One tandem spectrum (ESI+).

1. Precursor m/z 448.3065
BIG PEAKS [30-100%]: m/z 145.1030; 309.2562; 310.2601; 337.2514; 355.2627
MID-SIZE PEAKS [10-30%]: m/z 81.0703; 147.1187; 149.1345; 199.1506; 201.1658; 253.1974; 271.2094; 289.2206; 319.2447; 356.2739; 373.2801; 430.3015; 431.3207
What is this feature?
Composition C26H42NO5+; not identified further. A better scan would help confirm this. Retention time: 249 s.

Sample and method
Species: Homo sapiens
Instrument: Q Exactive
Preparation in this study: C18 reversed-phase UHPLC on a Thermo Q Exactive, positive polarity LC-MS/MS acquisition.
Method: C18 RP-UHPLC, positive mode, Q Exactive
Material: blood plasma
Title: ONR HumanStudy
Keywords: Sleep
